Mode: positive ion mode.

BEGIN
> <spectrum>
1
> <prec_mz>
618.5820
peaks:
236.2370   14% C16H30N+
250.2553   2%
262.2550   14% C18H32N+
264.2674   17% C18H34N+
280.2645   2%
282.2821   3%
337.2736   2%
359.2574   5%
360.2651   12%
361.2657   12%
582.5595   11% C40H72NO+ (2 H2O lost)
600.5692   100% C40H74NO2+ (H2O lost)
601.5140   5%
618.5778   22% C40H76NO3+ precursor
END
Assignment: Tentatively the lipid Cer 40:3;O2 (C40H75NO3, [M+H]+). tR 7.5 min.

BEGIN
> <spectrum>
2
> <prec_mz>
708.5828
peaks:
339.2907   2%
409.2972   13% C24H41O5+
411.3094   16% C24H43O5+
435.3106   37% C26H43O5+
437.3229   15%
439.2055   5%
463.3437   3% C28H47O5+
495.2666   14%
523.4748   3%
549.5039   2%
551.3276   15%
575.5056   79% C37H67O4+
607.3927   19%
663.4515   41%
667.2141   2%
691.5330   2%
691.5542   4% C42H75O7+ (NH3 lost)
708.5746   100% C42H78NO7+ precursor
END
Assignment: C42H78NO7+; most likely C42H74O7 as [M+NH4]+. No structure assigned. Likely class: Glycerolipids. tR 7.4 min.

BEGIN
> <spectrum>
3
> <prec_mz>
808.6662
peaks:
146.1543   10% C8H20NO+
253.1448   12% C14H21O4+
477.3526   8%
491.3417   17%
493.3564   12% C29H49O6+
509.3835   15% C30H53O6+
517.3708   8% C28H53O8+
517.3994   22%
535.4001   48% C32H55O6+
551.5005   24% C35H67O4+
575.5044   22% C37H67O4+
577.5142   22%
601.5294   8%
628.6038   25% C42H78NO2+
773.6251   100% C48H85O7+ (H2O + NH3 lost)
790.6518   39% C48H88NO7+ (H2O lost)
791.6067   21%
791.6388   13% C48H87O8+ (NH3 lost)
END
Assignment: Probably HexCer 42:3;O2, C48H89NO8, as [M+H]+. tR 7.4 min.

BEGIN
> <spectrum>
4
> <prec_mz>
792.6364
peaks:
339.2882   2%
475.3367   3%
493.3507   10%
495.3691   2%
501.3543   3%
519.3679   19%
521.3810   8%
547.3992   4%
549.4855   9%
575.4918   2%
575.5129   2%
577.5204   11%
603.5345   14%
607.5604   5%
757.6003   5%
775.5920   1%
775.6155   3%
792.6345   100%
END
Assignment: Ion formula probably C44H89NO8P+. The selected precursor is its M+2 isotope peak. tR 7.5 min.

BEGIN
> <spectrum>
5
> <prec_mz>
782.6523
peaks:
227.1284   24% C12H19O4+
389.2998   4%
390.3053   7%
391.3054   9% C21H43O6+
393.2982   5% C24H41O4+
467.3708   4% C28H51O5+
483.3724   54% C28H51O6+
491.3741   27%
508.3812   6% C26H54NO8+
509.3804   100% C30H53O6+
511.4037   4% C30H55O6+
575.5002   12% C37H67O4+
577.5214   62% C37H69O4+
578.5225   8%
603.5244   5%
641.5868   62% C43H77O3+
747.6100   77% C46H83O7+ (H2O + NH3 lost)
765.6342   22%
END
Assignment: Ion formula probably C46H88NO8+. tR 7.5 min.

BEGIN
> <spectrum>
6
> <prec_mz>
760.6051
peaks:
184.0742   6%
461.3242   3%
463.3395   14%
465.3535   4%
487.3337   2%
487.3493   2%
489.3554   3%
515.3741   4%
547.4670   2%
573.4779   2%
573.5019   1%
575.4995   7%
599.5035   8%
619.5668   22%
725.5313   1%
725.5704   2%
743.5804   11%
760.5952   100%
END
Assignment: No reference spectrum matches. No formula scored well. Precursor loses NH3 to 743.5804, H2O + NH3 to 725.5704. tR 7.5 min.

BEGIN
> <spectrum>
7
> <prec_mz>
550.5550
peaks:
266.2849   55% C18H36N+
268.2997   1%
284.2958   25% C18H38NO+
532.5458   48% C36H70NO+ (H2O lost)
550.5553   100% C36H72NO2+ precursor
END
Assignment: C36H72NO2+; most likely C36H71NO2 as [M+H]+. No structure assigned. tR 7.4 min.
Structure candidates for C36H71NO2 [M+H]+, most likely first: N-[(E,2S,3R)-3-hydroxyoctadec-4-en-2-yl]octadecanamide, CCCCCCCCCCCCCC=CC(O)C(C)NC(=O)CCCCCCCCCCCCCCCCC (0.06) | not listed (0.94)

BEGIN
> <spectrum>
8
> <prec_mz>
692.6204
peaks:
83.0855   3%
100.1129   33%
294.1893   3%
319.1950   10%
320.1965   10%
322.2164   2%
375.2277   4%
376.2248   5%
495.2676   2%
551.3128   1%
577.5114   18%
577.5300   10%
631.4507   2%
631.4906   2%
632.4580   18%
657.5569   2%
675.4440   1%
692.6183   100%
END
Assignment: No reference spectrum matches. No formula scored well. By mass alone: 100.1129 C6H14N+, 83.0855 C6H11+. tR 7.4 min.

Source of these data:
Source: Homo sapiens
Dose: 1 uM
Material: white adipose tissue
Time: 7 days
Method: positive ion mode
Project: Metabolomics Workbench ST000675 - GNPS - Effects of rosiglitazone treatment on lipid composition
